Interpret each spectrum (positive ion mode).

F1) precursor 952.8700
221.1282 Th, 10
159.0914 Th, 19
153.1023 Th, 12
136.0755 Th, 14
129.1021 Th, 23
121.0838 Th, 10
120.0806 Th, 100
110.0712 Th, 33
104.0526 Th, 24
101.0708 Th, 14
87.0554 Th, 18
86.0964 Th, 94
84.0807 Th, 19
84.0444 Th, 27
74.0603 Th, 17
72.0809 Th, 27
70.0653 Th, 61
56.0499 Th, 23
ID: By mass alone: 159.0914 C10H11N2+, 153.1023 C8H13N2O+, 136.0755 C8H10NO+, 129.1021 C6H13N2O+, 120.0806 C8H10N+, 110.0712 C5H8N3+, 101.0708 C4H9N2O+, 87.0554 C3H7N2O+, 86.0964 C5H12N+, 84.0807 C5H10N+, 84.0444 C4H6NO+, 74.0603 C3H8NO+, 72.0809 C4H10N+, 70.0653 C4H8N+, 56.0499 C3H6N+. Often a marker: 159.0914 (tryptophan immonium), 120.0806 (phenylalanine immonium), 110.0712 (histidine immonium); isomers are possible. Retention 269 s.

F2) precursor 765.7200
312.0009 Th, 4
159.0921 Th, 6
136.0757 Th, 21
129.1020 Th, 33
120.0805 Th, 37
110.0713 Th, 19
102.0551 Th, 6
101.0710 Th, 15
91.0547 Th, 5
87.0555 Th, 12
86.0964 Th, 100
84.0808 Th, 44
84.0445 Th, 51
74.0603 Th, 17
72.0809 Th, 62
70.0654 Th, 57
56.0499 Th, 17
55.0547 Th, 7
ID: By mass alone: 159.0921 C10H11N2+, 136.0757 C8H10NO+, 129.1020 C6H13N2O+, 120.0805 C8H10N+, 110.0713 C5H8N3+, 102.0551 C4H8NO2+, 101.0710 C4H9N2O+, 87.0555 C3H7N2O+, 86.0964 C5H12N+, 84.0808 C5H10N+, 84.0445 C4H6NO+, 74.0603 C3H8NO+, 72.0809 C4H10N+, 70.0654 C4H8N+, 56.0499 C3H6N+, 55.0547 C4H7+. Often a marker: 136.0757 (tyrosine immonium), 120.0805 (phenylalanine immonium), 110.0713 (histidine immonium); isomers are possible. Retention 297 s.

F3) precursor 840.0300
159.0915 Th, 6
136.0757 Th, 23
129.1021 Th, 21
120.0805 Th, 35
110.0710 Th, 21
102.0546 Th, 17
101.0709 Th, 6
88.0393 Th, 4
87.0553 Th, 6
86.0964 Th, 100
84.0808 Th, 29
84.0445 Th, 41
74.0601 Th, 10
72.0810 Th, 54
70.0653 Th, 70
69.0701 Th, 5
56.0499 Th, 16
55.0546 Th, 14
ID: By mass alone: 159.0915 C10H11N2+, 136.0757 C8H10NO+, 129.1021 C6H13N2O+, 120.0805 C8H10N+, 110.0710 C5H8N3+, 102.0546 C4H8NO2+, 101.0709 C4H9N2O+, 87.0553 C3H7N2O+, 86.0964 C5H12N+, 84.0808 C5H10N+, 84.0445 C4H6NO+, 74.0601 C3H8NO+, 72.0810 C4H10N+, 70.0653 C4H8N+, 56.0499 C3H6N+, 55.0546 C4H7+. Often a marker: 136.0757 (tyrosine immonium), 120.0805 (phenylalanine immonium), 110.0710 (histidine immonium); isomers are possible. Retention 299 s.

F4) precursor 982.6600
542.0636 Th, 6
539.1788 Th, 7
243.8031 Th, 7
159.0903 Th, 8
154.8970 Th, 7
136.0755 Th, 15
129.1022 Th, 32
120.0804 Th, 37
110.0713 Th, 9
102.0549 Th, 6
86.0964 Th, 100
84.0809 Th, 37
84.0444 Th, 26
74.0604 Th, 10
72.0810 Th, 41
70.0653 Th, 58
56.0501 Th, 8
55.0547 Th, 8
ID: By mass alone: 136.0755 C8H10NO+, 129.1022 C6H13N2O+, 120.0804 C8H10N+, 110.0713 C5H8N3+, 102.0549 C4H8NO2+, 86.0964 C5H12N+, 84.0809 C5H10N+, 84.0444 C4H6NO+, 74.0604 C3H8NO+, 72.0810 C4H10N+, 70.0653 C4H8N+, 56.0501 C3H6N+, 55.0547 C4H7+. Often a marker: 120.0804 (phenylalanine immonium), 86.0964 (leucine or isoleucine immonium), 84.0809 (lysine or pipecolate immonium); isomers are possible. Retention 331 s.

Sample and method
Species: Mus musculus
Instrument: Q Exactive
Preparation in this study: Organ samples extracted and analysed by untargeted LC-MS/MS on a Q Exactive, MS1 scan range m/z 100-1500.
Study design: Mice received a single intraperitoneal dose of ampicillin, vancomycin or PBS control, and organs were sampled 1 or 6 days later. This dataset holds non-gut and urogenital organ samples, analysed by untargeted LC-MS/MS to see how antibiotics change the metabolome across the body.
This injection: sex: female
Data set: ABX 3D Mouse Plates 22-28
Keywords: 3DMouse
Accession: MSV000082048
